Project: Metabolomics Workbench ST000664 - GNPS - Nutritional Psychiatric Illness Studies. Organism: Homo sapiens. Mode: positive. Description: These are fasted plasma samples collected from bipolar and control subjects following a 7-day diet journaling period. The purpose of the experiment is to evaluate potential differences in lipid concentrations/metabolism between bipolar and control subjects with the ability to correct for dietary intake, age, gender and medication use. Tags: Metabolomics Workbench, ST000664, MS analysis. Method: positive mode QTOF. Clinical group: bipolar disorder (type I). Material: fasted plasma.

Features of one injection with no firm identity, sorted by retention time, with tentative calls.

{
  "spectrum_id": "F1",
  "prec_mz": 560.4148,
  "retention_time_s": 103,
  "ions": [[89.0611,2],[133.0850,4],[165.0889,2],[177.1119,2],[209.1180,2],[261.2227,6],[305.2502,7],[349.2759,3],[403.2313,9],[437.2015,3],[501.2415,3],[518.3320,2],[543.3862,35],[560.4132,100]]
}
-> Best ion formula, uncertain: C30H58NO8+. This spectrum alone may not be enough to confirm it.

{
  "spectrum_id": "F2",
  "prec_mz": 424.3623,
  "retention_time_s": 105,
  "ions": [[89.0610,16],[133.0865,23],[151.0968,3],[177.1127,6],[195.1239,3],[239.1495,100,"C10H23O6+"],[407.2560,5],[407.3366,41,"C22H47O6+"],[424.3640,65,"precursor"]]
}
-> Likely Laureth-5, CCCCCCCCCCCCOCCOCCOCCOCCOCCO or a close isomer (C22H46O6, [M+NH4]+). Likely class: Organooxygen compounds. Estimated probability 0.78.
Ranked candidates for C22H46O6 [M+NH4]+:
Laureth-5, CCCCCCCCCCCCOCCOCCOCCOCCOCCO, p=78%
CCCCCCCCCCC(C)OCCOCCOCCOCCOCCO, p=4%
other, p=18%

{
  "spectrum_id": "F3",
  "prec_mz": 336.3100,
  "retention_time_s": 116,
  "ions": [[89.0604,26],[133.0856,8],[151.0969,100,"C6H15O4+"],[301.2937,5],[319.2864,47,"C18H39O4+"]]
}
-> Likely Triethylene Glycol Monododecyl Ether, CCCCCCCCCCCCOCCOCCOCCO or a close isomer (C18H38O4, [M+NH4]+). Estimated probability 0.80.
Ranked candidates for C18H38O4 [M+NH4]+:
Triethylene Glycol Monododecyl Ether, CCCCCCCCCCCCOCCOCCOCCO, p=80%
2-[2-[2-(10-methylundecoxy)ethoxy]ethoxy]ethanol, CC(C)CCCCCCCCCOCCOCCOCCO, p=3%
other, p=17%

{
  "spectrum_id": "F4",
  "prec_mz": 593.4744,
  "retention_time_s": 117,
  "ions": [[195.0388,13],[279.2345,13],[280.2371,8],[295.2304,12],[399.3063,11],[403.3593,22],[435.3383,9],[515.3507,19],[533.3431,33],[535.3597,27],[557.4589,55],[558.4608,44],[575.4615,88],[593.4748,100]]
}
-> Best ion formula, uncertain: C36H65O6+. This scan alone may not settle the call.

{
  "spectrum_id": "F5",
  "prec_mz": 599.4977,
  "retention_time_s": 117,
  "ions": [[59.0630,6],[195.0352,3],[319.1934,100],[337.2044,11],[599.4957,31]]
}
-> Best ion formula, uncertain: C34H67N2O6+. Another ion of the same compound would help confirm this.

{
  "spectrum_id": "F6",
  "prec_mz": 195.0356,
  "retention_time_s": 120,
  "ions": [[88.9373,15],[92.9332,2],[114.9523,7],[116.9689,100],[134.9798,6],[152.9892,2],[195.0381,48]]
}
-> Likely inorganic or metal-containing ion. Estimated probability 0.80.

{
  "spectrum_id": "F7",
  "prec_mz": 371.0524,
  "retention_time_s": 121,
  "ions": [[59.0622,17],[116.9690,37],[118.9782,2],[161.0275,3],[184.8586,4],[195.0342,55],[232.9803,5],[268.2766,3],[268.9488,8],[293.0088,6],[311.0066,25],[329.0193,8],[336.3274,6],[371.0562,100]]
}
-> Likely metal adduct ion. This scan alone may not settle the call. Estimated probability 0.62.

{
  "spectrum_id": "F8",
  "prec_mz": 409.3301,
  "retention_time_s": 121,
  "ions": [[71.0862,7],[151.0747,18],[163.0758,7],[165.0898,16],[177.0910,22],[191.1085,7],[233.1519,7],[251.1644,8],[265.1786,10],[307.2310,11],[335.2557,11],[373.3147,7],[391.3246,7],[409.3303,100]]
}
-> Best ion formula, uncertain: C25H45O4+. This scan alone may not settle the call.

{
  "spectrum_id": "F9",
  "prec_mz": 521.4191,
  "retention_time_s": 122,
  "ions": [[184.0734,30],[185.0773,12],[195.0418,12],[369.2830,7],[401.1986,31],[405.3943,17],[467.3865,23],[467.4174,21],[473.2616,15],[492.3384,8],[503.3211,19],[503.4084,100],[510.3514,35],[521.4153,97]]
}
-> Mass differences fit H2O to 503.4084, 3 H2O to 467.3865. Formula: undetermined. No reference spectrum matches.

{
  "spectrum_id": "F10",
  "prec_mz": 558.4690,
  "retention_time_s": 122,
  "ions": [[189.1651,25,"C14H21+"],[225.1862,48,"C14H25O2+"],[243.1945,19,"C14H27O3+"],[245.2238,17],[261.2054,30,"C14H29O4+"],[263.2386,32,"C18H31O+"],[281.2470,100,"C18H33O2+"],[299.2582,62,"C18H35O3+"],[317.2704,73,"C18H37O4+"],[417.2908,41],[505.4195,70],[505.4388,39],[523.4336,89,"C32H59O5+"],[541.4504,18,"C32H61O6+"]]
}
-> Best ion formula, uncertain: C32H64NO6+. Estimated probability 0.89.

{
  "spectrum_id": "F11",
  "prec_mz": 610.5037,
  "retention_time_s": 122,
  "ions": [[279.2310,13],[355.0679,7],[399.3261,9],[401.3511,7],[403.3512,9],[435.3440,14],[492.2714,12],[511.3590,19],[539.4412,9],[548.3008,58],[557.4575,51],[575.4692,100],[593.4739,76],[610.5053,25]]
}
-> Best ion formula, uncertain: C36H68NO6+. Another ion of the same compound would help confirm this.

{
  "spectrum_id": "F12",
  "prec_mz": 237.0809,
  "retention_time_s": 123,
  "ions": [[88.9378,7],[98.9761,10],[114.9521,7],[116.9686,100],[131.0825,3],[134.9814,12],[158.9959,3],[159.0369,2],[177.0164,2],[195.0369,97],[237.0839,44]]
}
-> Reads as calcium adduct ion (CaC8H21O3S+). Estimated probability 0.93.

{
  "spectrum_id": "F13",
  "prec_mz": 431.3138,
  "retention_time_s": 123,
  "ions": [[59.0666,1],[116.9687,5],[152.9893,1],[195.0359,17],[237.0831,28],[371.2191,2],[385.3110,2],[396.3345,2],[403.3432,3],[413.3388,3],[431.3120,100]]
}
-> Best ion formula, uncertain: C25H44NaO4+. Another ion of the same compound would help confirm this.

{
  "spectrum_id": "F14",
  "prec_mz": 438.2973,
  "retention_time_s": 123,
  "ions": [[89.0610,2],[133.0884,4],[155.0104,1],[232.9890,1],[239.1480,17],[266.2864,35,"C18H36N+"],[284.2955,14,"C18H38NO+"],[319.1943,5],[364.2672,6],[378.2196,1],[420.2899,15,"C21H43NO5P+"],[421.3407,2],[421.3577,5],[438.2975,100,"precursor"]]
}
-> Likely the lipid LPE O-16:1 (C21H44NO6P, [M+H]+). Estimated probability 0.89.

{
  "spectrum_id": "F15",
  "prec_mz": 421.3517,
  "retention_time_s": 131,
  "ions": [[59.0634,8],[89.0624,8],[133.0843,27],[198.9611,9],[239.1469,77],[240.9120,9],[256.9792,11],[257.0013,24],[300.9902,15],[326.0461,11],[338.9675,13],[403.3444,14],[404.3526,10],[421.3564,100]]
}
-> Best ion formula, uncertain: C23H49O6+.
